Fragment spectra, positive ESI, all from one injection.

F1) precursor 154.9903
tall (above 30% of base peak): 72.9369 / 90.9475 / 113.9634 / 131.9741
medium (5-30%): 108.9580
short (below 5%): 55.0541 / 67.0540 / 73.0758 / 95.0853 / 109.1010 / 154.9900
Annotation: Likely inorganic or metal-containing ion. Estimated probability 0.80. Eluted at 411 s.

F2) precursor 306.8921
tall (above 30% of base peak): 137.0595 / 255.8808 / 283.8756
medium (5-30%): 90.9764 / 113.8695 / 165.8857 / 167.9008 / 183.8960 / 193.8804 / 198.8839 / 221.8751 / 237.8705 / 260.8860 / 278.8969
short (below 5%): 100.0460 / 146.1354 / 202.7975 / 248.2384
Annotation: Likely inorganic or metal-containing ion. Estimated probability 0.80. Eluted at 407 s.

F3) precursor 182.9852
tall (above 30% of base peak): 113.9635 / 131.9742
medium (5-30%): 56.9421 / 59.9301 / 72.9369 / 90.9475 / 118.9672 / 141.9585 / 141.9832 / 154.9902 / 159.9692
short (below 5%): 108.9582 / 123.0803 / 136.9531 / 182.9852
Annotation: Likely inorganic or metal-containing ion. Estimated probability 0.80. Eluted at 417 s.

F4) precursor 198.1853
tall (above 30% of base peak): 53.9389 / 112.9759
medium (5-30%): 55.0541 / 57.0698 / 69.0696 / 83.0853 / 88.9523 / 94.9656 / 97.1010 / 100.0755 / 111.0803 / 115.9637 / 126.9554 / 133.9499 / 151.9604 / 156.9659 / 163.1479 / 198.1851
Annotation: Best ion formula, uncertain: C12H24NO+. Much of the strong signal is not assigned to this ion. Eluted at 416 s.

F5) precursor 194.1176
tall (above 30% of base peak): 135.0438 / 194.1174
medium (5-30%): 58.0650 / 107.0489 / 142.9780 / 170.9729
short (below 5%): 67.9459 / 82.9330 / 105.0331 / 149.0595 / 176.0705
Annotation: Likely formula C11H16NO2 ([M]+, ion C11H16NO2+). Estimated probability 0.86. Eluted at 406 s.
Possible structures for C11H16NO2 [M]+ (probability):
  (4-carboxyphenyl)methyl-trimethylazanium, C[N+](C)(C)Cc1ccc(C(=O)O)cc1 57%
  (3-carboxyphenyl)methyl-trimethylazanium, C[N+](C)(C)Cc1cccc(C(=O)O)c1 6%
  something else 37%
Annotated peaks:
  58.0650 = C3H8N+
  107.0489 = C7H7O+
  135.0438 = C8H7O2+
  194.1174 = precursor

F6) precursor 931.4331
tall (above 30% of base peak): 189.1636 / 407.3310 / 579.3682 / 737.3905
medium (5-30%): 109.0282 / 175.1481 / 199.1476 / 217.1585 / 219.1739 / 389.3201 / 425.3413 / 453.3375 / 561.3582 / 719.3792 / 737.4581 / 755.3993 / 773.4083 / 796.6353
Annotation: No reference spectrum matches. Formula: undetermined. Precursor loses C6H8O6 to 755.3993. Fragments with one fitting formula: 109.0282 C6H5O2+. Eluted at 412 s.

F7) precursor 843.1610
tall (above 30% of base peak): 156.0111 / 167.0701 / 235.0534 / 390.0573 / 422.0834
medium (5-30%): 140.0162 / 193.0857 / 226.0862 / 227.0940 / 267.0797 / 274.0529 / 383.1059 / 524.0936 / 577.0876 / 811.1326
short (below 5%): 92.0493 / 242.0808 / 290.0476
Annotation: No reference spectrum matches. Formula: undetermined. Precursor loses CH4O to 811.1326. Fragments with one fitting formula: 167.0701 C9H11O3+. Eluted at 406 s.

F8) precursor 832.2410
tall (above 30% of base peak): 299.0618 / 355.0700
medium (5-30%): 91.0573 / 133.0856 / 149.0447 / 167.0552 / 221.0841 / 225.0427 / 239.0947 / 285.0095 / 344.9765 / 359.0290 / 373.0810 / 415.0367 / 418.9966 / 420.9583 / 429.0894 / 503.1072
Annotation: Likely siloxane background ion. Estimated probability 0.95. Eluted at 408 s.

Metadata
Acquired on: Orbitrap Fusion Lumos
Preparation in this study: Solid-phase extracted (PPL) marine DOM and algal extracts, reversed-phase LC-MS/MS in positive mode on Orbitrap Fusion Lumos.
Sample metadata: run type: pooled QC; method: positive mode, MS2, Orbitrap Fusion Lumos
Study: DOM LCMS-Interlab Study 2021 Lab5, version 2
